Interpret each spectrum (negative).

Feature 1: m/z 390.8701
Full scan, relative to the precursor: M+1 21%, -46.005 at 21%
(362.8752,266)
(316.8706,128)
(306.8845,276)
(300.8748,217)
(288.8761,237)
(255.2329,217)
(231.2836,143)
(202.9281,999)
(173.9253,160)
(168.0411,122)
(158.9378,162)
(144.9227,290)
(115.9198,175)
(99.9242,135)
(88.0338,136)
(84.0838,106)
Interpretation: Reads as inorganic or metal-containing ion. Observed at 908 s. Energy setting: 25.

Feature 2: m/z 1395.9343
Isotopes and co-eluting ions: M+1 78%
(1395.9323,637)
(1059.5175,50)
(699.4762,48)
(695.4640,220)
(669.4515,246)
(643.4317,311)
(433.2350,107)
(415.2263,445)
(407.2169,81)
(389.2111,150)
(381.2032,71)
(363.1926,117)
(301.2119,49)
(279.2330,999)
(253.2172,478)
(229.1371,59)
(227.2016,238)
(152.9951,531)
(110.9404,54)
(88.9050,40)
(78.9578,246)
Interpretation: Tentative composition C77H137O17P2-. Observed at 909 s. Energy setting: 25.
Peaks:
110.9404 HO3P2-
152.9951 C3H6O5P-
227.2016 C14H27O2-
253.2172 C16H29O2-
279.2330 C18H31O2-
389.2111 C26H29O3-
415.2263 C21H36O6P-
433.2350 C21H38O7P-
1395.9323 C77H137O17P2- precursor

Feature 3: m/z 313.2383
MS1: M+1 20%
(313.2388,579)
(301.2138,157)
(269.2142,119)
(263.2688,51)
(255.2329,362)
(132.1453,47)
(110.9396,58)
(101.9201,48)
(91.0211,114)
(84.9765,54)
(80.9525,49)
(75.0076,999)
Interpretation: Composition C18H33O4-; not identified further. A better scan would help confirm this. Observed at 909 s. Energy setting: 25.

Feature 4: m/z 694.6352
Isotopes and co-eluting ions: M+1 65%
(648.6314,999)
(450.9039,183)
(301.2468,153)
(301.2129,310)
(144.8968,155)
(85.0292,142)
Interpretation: Composition C43H84NO5-; not identified further. Class: Sphingolipids. A better scan would help confirm this. Observed at 909 s. Energy setting: 25.
Peaks:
85.0292 C4H5O2-
648.6314 C42H82NO3- (CH2O2 lost)

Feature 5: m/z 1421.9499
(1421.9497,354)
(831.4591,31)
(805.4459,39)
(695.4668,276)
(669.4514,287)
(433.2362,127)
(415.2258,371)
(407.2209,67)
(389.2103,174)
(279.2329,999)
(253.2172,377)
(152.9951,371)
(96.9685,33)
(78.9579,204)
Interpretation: Ion C79H139O17P2-, likely [M-H]- of C79H140O17P2; structure open. Class: Glycerophospholipids. Observed at 910 s. Energy setting: 25.
Peaks:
152.9951 C3H6O5P-
253.2172 C16H29O2-
279.2329 C18H31O2-
389.2103 C19H34O6P-
407.2209 C19H36O7P-
415.2258 C21H36O6P-
433.2362 C21H38O7P-
1421.9497 C79H139O17P2- precursor

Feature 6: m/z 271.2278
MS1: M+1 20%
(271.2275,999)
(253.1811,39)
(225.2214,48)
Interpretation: Composition C16H31O3-; not identified further. A better scan would help confirm this. Observed at 913 s. Energy setting: 25.
Peaks:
225.2214 C15H29O- (CH2O2 lost)
271.2275 C16H31O3- precursor

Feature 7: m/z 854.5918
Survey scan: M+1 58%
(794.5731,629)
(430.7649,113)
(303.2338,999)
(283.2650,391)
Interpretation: Ion C47H85NO10P-, likely [M+HCOO]- of C46H84NO8P; structure open. Class: Glycerophospholipids. Observed at 913 s. Energy setting: 25.
Peaks:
283.2650 C18H35O2-

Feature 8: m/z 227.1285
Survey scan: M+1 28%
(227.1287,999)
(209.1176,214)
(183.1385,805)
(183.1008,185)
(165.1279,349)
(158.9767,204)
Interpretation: Tentatively the lipid FA 12:2;O2 (C12H20O4, [M-H]-). Observed at 913 s. Energy setting: 25.
Peaks:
165.1279 C11H17O- (CH2O3 lost)
183.1385 C11H19O2- (CO2 lost)
209.1176 C12H17O3- (H2O lost)
227.1287 C12H19O4- precursor

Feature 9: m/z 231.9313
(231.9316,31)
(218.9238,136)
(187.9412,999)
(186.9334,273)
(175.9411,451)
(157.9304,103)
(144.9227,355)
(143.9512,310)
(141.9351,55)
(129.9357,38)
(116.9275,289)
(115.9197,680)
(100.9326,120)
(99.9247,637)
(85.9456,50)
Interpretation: Reads as inorganic or metal-containing ion. Observed at 914 s. Energy setting: 25.

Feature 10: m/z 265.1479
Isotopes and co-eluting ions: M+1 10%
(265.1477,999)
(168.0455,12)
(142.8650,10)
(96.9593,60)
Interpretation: Tentative composition C12H25O4S-. Observed at 914 s. Energy setting: 25.
Peaks:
96.9593 HO4S-
265.1477 C12H25O4S- precursor
Structure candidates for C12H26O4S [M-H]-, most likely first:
Dodecyl sulfate, CCCCCCCCCCCCOS(=O)(=O)O 0.30
none of these 0.70

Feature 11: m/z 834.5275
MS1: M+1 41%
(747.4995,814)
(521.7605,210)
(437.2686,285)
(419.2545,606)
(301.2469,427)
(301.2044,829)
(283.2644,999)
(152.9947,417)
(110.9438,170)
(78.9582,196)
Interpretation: Composition C46H77NO10P-; not identified further. A better scan would help confirm this. Observed at 915 s. Energy setting: 25.

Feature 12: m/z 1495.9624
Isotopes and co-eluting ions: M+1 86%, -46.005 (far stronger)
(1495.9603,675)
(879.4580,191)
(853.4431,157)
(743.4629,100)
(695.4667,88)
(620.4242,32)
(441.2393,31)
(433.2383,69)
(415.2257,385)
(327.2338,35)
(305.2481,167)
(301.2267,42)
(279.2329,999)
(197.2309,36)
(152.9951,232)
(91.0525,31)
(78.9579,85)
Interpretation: Tentative composition C85H141O17P2-. Class: Glycerophospholipids. Observed at 915 s. Energy setting: 25.
Peaks:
152.9951 C3H6O5P-
279.2329 C18H31O2-
305.2481 C20H33O2-
415.2257 C21H36O6P-
433.2383 C28H33O4-
1495.9603 C85H141O17P2- precursor

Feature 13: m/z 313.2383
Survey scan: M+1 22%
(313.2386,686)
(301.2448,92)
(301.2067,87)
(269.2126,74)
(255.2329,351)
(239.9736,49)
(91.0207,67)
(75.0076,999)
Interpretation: Ion C18H33O4-, likely [M-H]- of C18H34O4; structure open. Observed at 916 s. Energy setting: 25.

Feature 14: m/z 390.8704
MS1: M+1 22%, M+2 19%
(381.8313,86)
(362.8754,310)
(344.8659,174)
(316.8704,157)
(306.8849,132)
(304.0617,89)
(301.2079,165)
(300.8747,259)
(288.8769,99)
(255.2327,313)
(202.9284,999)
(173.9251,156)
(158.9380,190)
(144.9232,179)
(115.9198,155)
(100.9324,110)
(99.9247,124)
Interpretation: Reads as inorganic or metal-containing ion. Observed at 916 s. Energy setting: 25.

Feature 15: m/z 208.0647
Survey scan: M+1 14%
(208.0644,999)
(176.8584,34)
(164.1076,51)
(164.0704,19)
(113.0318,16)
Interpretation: Tentative composition C7H14NO4S-. A better scan would help confirm this. Observed at 917 s. Energy setting: 25.

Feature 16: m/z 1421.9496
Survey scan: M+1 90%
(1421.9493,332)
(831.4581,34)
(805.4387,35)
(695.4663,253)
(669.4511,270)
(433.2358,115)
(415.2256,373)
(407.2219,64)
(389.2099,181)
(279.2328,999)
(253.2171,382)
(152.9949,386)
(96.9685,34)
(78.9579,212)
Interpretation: Ion C79H139O17P2-, likely [M-H]- of C79H140O17P2; structure open. Class: Glycerophospholipids. Observed at 917 s. Energy setting: 25.
Peaks:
152.9949 C3H6O5P-
253.2171 C16H29O2-
279.2328 C18H31O2-
389.2099 C19H34O6P-
407.2219 C26H31O4-
415.2256 C21H36O6P-
433.2358 C21H38O7P-
1421.9493 C79H139O17P2- precursor

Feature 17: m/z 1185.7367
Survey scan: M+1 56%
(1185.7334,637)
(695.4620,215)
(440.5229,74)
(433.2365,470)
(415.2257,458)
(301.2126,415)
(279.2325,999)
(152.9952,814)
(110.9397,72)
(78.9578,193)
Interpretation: Ion C63H111O16P2-, likely [M-H]- of C63H112O16P2; structure open. Class: Glycerophospholipids. Observed at 920 s. Energy setting: 25.
Peaks:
110.9397 HO3P2-
152.9952 C3H6O5P-
279.2325 C18H31O2-
415.2257 C21H36O6P-
433.2365 C21H38O7P-
695.4620 C32H73O11P2-
1185.7334 C63H111O16P2- precursor
Structure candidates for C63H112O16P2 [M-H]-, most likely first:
CCCCCC=CCC=CCCCCCCCC(=O)OCC(O)COP(=O)(O)OCC(O)COP(=O)(O)OCC(COC(=O)CCCCCCCC=CCC=CCCCCC)OC(=O)CCCCCCCC=CCC=CCCCCC 0.43
1,2,2'-trilinoleoyl-,1'-monolysocardiolipin, CCCCCC=CCC=CCCCCCCCC(=O)OCC(COP(=O)(O)OCC(O)COP(=O)(O)OCC(CO)OC(=O)CCCCCCCC=CCC=CCCCCC)OC(=O)CCCCCCCC=CCC=CCCCCC 0.15
none of these 0.42

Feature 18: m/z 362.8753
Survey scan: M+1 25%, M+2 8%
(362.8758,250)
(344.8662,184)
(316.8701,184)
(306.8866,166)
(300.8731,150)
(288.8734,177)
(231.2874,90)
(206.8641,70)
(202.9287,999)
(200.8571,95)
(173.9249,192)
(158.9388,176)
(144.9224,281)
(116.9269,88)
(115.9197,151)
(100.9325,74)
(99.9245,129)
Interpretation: Reads as inorganic or metal-containing ion. Observed at 921 s. Energy setting: 25.

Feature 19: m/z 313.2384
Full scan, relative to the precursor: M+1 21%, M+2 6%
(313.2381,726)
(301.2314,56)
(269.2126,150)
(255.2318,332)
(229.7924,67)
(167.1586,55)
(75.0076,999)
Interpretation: Ion C18H33O4-, likely [M-H]- of C18H34O4; structure open. Observed at 923 s. Energy setting: 25.

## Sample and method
Sample origin: Mus musculus
Instrument: Thermo Q Exactive Plus Orbitrap
Genotype: wild type
Method: negative mode, reversed phase C18
Treatment: 24 h fasting then N-acetylcysteine
Time: 3 h NAC
Material: liver
Sample: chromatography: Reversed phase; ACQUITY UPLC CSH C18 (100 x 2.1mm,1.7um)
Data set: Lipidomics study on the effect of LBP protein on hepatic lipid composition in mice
